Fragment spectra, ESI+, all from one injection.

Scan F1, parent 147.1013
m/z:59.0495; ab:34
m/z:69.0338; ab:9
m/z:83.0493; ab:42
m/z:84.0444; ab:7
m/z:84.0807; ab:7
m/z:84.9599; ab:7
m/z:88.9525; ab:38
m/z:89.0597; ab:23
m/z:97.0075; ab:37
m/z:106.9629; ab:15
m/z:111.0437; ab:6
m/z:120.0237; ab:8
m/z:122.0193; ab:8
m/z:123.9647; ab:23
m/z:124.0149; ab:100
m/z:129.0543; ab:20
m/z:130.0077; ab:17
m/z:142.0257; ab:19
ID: Composition C7H15O3+; not identified further. Possibly formed in the source. Much of the strong signal is not assigned to this ion. Retention time: 1.8 min.

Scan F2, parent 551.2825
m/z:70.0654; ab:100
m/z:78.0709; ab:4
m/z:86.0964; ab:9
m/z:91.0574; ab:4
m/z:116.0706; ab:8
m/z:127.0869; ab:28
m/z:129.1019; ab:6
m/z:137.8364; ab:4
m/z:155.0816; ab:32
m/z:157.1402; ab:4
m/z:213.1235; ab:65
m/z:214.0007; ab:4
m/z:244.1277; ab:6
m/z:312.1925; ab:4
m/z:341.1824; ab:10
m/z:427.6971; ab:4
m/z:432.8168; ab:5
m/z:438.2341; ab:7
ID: [2M+Na]+ of C14H20N2O3; a weak lead is Valylphenylalanine, CC(C)C(N)C(=O)NC(Cc1ccccc1)C(=O)O or something close to it. Another ion of the same compound would help confirm this. Estimated probability 0.55. Retention time: 1.8 min.

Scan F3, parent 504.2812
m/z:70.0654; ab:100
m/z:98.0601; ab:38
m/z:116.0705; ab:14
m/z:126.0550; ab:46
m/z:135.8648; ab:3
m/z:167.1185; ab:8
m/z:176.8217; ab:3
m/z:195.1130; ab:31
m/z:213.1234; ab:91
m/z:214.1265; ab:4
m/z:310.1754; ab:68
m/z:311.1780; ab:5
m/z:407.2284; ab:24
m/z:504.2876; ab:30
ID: [M+H]+ of C25H37N5O6; a weak lead is O=C(O)C1CCCN1C(=O)C1CCCN1C(=O)C1CCCN1C(=O)C1CCCN1C(=O)C1CCCN1 or something close to it. Estimated probability 0.53. Retention time: 1.8 min.
Structure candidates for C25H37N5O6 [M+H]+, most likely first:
O=C(O)C1CCCN1C(=O)C1CCCN1C(=O)C1CCCN1C(=O)C1CCCN1C(=O)C1CCCN1: 0.46
not listed: 0.54

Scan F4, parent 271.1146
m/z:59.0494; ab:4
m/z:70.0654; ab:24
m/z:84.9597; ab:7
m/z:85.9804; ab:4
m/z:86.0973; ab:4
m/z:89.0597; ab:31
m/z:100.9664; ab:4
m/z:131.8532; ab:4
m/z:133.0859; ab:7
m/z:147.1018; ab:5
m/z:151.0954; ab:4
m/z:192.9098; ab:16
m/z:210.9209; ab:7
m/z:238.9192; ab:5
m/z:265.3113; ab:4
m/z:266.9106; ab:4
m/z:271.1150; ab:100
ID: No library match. Formula: undetermined. By mass alone: 147.1018 C7H15O3+, 133.0859 C6H13O3+, 89.0597 C4H9O2+, 70.0654 C4H8N+, 59.0494 C3H7O+. Possible markers: 133.0859 (polyethylene glycol unit), 89.0597 (polyethylene glycol unit), 70.0654 (proline immonium). Retention time: 1.8 min.

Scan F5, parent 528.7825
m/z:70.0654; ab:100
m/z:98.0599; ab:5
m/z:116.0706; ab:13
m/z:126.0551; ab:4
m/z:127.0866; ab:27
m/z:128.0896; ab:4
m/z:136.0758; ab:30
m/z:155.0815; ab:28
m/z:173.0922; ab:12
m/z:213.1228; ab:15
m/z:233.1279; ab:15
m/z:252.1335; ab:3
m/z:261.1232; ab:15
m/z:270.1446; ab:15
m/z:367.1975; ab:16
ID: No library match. Formula: undetermined. By mass alone: 173.0922 C7H13N2O3+, 155.0815 C7H11N2O2+, 136.0758 C8H10NO+, 127.0866 C6H11N2O+, 116.0706 C5H10NO2+, 70.0654 C4H8N+. Possible markers: 136.0758 (tyrosine immonium), 70.0654 (proline immonium). Retention time: 1.9 min.

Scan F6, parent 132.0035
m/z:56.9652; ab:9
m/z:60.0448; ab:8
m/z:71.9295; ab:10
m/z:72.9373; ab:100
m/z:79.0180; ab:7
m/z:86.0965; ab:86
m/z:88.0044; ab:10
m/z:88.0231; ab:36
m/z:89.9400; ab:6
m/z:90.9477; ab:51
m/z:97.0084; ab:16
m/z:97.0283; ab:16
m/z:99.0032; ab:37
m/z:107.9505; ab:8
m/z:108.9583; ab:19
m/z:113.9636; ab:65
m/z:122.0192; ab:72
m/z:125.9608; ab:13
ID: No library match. Formula: undetermined. Retention time: 2.0 min.

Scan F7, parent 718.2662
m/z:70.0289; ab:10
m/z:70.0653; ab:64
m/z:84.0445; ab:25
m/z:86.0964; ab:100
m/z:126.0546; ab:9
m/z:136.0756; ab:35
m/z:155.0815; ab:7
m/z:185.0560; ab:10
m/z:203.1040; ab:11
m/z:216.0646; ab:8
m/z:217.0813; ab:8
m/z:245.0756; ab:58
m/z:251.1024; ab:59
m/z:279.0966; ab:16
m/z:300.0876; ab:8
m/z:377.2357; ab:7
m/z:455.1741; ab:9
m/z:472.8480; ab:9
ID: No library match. Formula: undetermined. By mass alone: 155.0815 C7H11N2O2+, 136.0756 C8H10NO+, 86.0964 C5H12N+, 84.0445 C4H6NO+, 70.0653 C4H8N+, 70.0289 C3H4NO+. Possible markers: 136.0756 (tyrosine immonium), 86.0964 (leucine or isoleucine immonium), 84.0445 (glutamate or glutamine fragment). Retention time: 2.0 min.

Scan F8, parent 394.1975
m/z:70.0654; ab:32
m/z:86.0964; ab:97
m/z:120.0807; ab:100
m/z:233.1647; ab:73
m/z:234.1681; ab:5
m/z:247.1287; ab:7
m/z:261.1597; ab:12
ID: [M+H]+ of C19H27N3O6; a weak lead is Ile-Phe-Asp, CCC(C)C(N)C(=O)NC(Cc1ccccc1)C(=O)NC(CC(=O)O)C(=O)O or something close to it. Estimated probability 0.51. Retention time: 2.0 min.
Structure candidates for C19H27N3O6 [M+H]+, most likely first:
Ile-Phe-Asp, CCC(C)C(N)C(=O)NC(Cc1ccccc1)C(=O)NC(CC(=O)O)C(=O)O: 0.51
Leu-Phe-Asp, CC(C)CC(N)C(=O)NC(Cc1ccccc1)C(=O)NC(CC(=O)O)C(=O)O: 0.09
not listed: 0.40

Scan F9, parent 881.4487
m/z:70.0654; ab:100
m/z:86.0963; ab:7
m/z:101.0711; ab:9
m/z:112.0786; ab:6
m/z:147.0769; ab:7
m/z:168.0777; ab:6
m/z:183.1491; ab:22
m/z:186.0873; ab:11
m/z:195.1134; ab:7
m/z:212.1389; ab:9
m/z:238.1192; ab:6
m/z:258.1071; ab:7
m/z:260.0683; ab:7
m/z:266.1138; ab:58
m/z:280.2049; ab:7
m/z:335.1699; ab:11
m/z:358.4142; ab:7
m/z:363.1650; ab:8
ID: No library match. Formula: undetermined. By mass alone: 101.0711 C4H9N2O+, 86.0963 C5H12N+, 70.0654 C4H8N+. Possible markers: 70.0654 (proline immonium). Retention time: 2.0 min.

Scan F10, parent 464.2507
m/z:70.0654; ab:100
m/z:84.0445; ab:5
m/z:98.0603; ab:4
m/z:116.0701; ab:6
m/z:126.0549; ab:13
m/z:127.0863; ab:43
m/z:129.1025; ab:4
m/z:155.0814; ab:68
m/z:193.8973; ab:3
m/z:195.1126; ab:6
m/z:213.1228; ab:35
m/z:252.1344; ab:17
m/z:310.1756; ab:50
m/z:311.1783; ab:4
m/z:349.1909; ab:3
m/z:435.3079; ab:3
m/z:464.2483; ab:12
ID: [M+H]+ of C22H33N5O6; probably NCC(=O)N1CCCC1C(=O)N1CCCC1C(=O)N1CCCC1C(=O)N1CCCC1C(=O)O or a near isomer. Likely class: Polypeptides. Estimated probability 0.75. Retention time: 2.1 min.
Structure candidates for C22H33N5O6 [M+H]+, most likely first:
NCC(=O)N1CCCC1C(=O)N1CCCC1C(=O)N1CCCC1C(=O)N1CCCC1C(=O)O: 0.75
not listed: 0.25

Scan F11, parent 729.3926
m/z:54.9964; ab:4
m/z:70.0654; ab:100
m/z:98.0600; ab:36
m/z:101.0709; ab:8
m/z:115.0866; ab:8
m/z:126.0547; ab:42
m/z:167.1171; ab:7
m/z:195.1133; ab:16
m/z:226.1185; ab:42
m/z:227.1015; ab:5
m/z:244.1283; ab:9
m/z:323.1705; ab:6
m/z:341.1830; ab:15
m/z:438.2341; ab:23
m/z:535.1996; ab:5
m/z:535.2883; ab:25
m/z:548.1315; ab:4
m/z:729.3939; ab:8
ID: C35H53N8O9+; most likely C35H52N8O9 as [M+H]+. No structure assigned. Estimated probability 0.89. Retention time: 2.1 min.
Structure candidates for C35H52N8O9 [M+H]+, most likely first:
NC(=O)CCC(NC(=O)C1CCCN1C(=O)C1CCCN1C(=O)C1CCCN1C(=O)C1CCCN1C(=O)C1CCCN1)C(=O)N1CCCC1C(=O)O (in silico): 0.15
not listed: 0.85

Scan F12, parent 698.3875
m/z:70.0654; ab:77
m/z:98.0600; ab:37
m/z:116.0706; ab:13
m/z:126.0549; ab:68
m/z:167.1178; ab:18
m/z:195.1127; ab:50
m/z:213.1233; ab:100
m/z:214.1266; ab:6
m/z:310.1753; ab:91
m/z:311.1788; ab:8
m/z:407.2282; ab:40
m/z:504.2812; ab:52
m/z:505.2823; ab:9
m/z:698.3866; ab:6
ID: [M+H]+ of C35H51N7O8; a weak lead is O=C(O)C1CCCN1C(=O)C1CCCN1C(=O)C1CCCN1C(=O)C1CCCN1C(=O)C1CCCN1C(=O)C1CCCN1C(=O)C1CCCN1 or something close to it. Likely class: Carboxylic acids and derivatives. Estimated probability 0.52. Retention time: 2.1 min.
Structure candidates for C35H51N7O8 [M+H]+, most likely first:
O=C(O)C1CCCN1C(=O)C1CCCN1C(=O)C1CCCN1C(=O)C1CCCN1C(=O)C1CCCN1C(=O)C1CCCN1C(=O)C1CCCN1: 0.42
not listed: 0.58

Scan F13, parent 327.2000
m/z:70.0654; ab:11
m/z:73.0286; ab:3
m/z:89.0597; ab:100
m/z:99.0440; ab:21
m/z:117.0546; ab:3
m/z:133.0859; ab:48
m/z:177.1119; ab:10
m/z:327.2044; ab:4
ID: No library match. Formula: undetermined. By mass alone: 133.0859 C6H13O3+, 99.0440 C5H7O2+, 89.0597 C4H9O2+, 70.0654 C4H8N+. Possible markers: 133.0859 (polyethylene glycol unit), 89.0597 (polyethylene glycol unit). Retention time: 2.1 min.

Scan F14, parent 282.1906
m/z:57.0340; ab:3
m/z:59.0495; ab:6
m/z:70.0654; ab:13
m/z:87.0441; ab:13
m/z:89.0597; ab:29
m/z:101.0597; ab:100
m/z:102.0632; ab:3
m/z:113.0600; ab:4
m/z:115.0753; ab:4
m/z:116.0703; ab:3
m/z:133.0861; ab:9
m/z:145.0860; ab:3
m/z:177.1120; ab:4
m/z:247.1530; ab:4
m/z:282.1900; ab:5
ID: [M+NH4]+ of C12H24O6; best candidate, uncertain: 18-Crown-6, C1COCCOCCOCCOCCOCCO1. Estimated probability 0.58. Retention time: 2.2 min.
Structure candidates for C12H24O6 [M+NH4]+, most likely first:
18-Crown-6, C1COCCOCCOCCOCCOCCO1: 0.58
15-methyl-1,4,7,10,13-pentaoxacyclohexadecan-15-ol, CC1(O)COCCOCCOCCOCCOC1: 0.04
CC(=O)CCOCCOCCOCCOCCO: 0.03
not listed: 0.35

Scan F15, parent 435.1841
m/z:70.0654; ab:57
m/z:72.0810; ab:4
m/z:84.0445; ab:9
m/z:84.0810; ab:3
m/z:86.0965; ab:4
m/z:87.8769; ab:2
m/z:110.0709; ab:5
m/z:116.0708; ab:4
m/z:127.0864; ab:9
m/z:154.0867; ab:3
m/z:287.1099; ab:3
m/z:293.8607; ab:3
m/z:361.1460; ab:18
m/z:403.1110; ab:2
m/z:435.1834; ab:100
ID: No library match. Formula: undetermined. By mass alone: 127.0864 C6H11N2O+, 116.0708 C5H10NO2+, 110.0709 C5H8N3+, 86.0965 C5H12N+, 84.0810 C5H10N+, 84.0445 C4H6NO+, 72.0810 C4H10N+, 70.0654 C4H8N+. Possible markers: 84.0445 (glutamate or glutamine fragment), 70.0654 (proline immonium). Retention time: 2.2 min.

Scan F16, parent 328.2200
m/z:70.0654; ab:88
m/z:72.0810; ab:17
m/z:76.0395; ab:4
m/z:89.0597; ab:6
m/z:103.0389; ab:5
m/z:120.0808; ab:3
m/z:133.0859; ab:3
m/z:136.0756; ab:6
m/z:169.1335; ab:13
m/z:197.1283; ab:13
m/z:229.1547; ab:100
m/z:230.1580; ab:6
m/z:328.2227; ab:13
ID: Tentative composition C16H30N3O4+. Estimated probability 0.80. Retention time: 2.2 min.
Structure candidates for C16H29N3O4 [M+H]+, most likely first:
CCC(C)C(NC(=O)C1CCCN1C(=O)C(N)C(C)C)C(=O)O: 0.13
Diprotin B, CC(C)CC(NC(=O)C1CCCN1C(=O)C(N)C(C)C)C(=O)O: 0.11
Ile-Pro-Val, CCC(C)C(N)C(=O)N1CCCC1C(=O)NC(C(=O)O)C(C)C: 0.08
not listed: 0.68

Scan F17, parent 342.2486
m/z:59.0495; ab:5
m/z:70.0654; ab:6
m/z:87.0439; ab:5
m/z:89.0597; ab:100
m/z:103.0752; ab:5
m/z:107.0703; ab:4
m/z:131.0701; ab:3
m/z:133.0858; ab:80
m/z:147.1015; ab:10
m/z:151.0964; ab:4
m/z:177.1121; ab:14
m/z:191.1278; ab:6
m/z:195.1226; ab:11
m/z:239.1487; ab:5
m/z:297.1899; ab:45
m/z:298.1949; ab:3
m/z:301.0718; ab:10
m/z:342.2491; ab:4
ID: C15H36NO7+; most likely C15H32O7 as [M+NH4]+. No structure assigned. This scan alone may not settle the call. Estimated probability 0.73. Retention time: 2.2 min.
Structure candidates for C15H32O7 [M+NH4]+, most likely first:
CC(C)OCCOCCOCCOCCOCCOCCO: 0.10
CCCOCCOCCOCCOCCOCCOCCO: 0.03
not listed: 0.87

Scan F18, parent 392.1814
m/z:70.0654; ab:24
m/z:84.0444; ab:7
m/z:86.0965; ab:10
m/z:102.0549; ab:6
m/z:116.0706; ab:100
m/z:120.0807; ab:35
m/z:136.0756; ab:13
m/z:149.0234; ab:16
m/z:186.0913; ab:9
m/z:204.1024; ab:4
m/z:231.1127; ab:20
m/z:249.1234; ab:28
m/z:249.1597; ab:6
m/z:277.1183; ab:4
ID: [M+H]+ of C19H25N3O6; probably Glu-Phe-Pro, NC(CCC(=O)O)C(=O)NC(Cc1ccccc1)C(=O)N1CCCC1C(=O)O or a near isomer. Estimated probability 0.72. Retention time: 2.3 min.
Structure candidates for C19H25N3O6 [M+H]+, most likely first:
Glu-Phe-Pro, NC(CCC(=O)O)C(=O)NC(Cc1ccccc1)C(=O)N1CCCC1C(=O)O: 0.72
not listed: 0.28

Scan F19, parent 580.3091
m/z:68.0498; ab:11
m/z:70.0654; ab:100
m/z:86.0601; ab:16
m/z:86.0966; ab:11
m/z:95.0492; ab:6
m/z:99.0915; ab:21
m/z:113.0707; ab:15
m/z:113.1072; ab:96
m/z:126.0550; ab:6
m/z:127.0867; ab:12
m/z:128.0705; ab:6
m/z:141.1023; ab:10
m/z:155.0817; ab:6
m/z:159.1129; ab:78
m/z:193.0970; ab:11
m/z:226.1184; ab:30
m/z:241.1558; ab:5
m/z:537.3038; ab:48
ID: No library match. Formula: undetermined. Precursor loses HNCO to 537.3038. By mass alone: 159.1129 C7H15N2O2+, 127.0867 C6H11N2O+, 113.1072 C6H13N2+, 113.0707 C5H9N2O+, 99.0915 C5H11N2+, 86.0601 C4H8NO+, 70.0654 C4H8N+, 68.0498 C4H6N+. Possible markers: 70.0654 (proline immonium). Retention time: 2.3 min.

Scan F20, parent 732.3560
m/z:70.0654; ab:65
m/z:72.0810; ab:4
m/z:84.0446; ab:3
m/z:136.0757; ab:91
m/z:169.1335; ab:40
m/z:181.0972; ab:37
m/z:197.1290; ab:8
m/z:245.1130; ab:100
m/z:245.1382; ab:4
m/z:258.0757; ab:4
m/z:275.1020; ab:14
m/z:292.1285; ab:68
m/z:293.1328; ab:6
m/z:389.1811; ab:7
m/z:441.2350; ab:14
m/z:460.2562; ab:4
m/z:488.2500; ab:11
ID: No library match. Formula: undetermined. By mass alone: 169.1335 C9H17N2O+, 136.0757 C8H10NO+, 70.0654 C4H8N+. Possible markers: 136.0757 (tyrosine immonium), 70.0654 (proline immonium). Retention time: 2.3 min.

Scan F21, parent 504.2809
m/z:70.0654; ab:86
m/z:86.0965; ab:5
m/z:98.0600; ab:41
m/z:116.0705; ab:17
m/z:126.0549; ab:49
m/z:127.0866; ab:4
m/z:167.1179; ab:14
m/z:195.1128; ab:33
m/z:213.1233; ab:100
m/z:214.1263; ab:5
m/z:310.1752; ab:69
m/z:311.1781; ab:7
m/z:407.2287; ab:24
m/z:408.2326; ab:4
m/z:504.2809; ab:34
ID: [M+H]+ of C25H37N5O6; a weak lead is O=C(O)C1CCCN1C(=O)C1CCCN1C(=O)C1CCCN1C(=O)C1CCCN1C(=O)C1CCCN1 or something close to it. Estimated probability 0.53. Retention time: 2.3 min.
Structure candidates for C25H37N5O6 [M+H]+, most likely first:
O=C(O)C1CCCN1C(=O)C1CCCN1C(=O)C1CCCN1C(=O)C1CCCN1C(=O)C1CCCN1: 0.46
not listed: 0.54

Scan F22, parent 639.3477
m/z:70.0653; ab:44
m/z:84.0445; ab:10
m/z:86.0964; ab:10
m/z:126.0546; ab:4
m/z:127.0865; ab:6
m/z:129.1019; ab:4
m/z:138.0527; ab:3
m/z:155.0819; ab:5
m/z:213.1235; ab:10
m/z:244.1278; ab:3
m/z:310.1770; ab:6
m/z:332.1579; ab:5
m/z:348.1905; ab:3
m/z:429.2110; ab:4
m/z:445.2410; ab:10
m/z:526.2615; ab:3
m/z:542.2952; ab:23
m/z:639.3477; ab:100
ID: C31H48N6NaO7+; most likely C31H48N6O7 as [M+Na]+. No structure assigned. Another ion of the same compound would help confirm this. Estimated probability 0.84. Retention time: 2.4 min.

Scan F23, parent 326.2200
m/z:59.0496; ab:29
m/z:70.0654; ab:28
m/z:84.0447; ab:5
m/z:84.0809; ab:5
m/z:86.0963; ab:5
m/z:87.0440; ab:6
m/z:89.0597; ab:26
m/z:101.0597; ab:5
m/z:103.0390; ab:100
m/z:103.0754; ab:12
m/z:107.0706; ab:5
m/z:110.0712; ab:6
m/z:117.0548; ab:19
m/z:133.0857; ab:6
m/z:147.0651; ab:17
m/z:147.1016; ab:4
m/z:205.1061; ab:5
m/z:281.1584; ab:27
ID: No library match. Formula: undetermined. By mass alone: 117.0548 C5H9O3+, 110.0712 C5H8N3+, 103.0754 C5H11O2+, 103.0390 C4H7O3+, 89.0597 C4H9O2+, 87.0440 C4H7O2+, 70.0654 C4H8N+, 59.0496 C3H7O+. Possible markers: 89.0597 (polyethylene glycol unit), 70.0654 (proline immonium). Retention time: 2.4 min.

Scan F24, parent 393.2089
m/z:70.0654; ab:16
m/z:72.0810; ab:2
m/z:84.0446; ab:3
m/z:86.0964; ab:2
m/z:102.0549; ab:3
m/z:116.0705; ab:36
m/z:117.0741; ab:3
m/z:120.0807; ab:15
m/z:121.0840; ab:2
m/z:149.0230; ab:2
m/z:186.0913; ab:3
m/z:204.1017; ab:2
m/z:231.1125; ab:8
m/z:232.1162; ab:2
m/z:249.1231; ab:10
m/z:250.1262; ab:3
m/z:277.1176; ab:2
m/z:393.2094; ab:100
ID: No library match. Formula: undetermined. By mass alone: 120.0807 C8H10N+, 116.0705 C5H10NO2+, 102.0549 C4H8NO2+, 86.0964 C5H12N+, 84.0446 C4H6NO+, 70.0654 C4H8N+. Possible markers: 120.0807 (phenylalanine immonium), 70.0654 (proline immonium). Retention time: 2.4 min.

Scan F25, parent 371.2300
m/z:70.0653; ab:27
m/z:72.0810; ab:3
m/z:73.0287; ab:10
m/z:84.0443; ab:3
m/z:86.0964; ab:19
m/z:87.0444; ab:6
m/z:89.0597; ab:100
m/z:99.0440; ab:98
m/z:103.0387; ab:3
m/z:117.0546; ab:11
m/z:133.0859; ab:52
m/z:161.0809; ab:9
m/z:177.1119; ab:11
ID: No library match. Formula: undetermined. By mass alone: 133.0859 C6H13O3+, 117.0546 C5H9O3+, 99.0440 C5H7O2+, 89.0597 C4H9O2+, 87.0444 C4H7O2+, 86.0964 C5H12N+, 73.0287 C3H5O2+, 70.0653 C4H8N+. Possible markers: 133.0859 (polyethylene glycol unit), 89.0597 (polyethylene glycol unit), 86.0964 (leucine or isoleucine immonium). Retention time: 2.5 min.

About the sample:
Species: Homo sapiens
MS platform: Q Exactive
Preparation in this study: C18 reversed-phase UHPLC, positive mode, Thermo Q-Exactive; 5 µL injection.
Time: 12:00
Method: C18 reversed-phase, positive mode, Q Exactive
Title: SEED - - part 1 Jan 2018
Keywords: SEED, Human
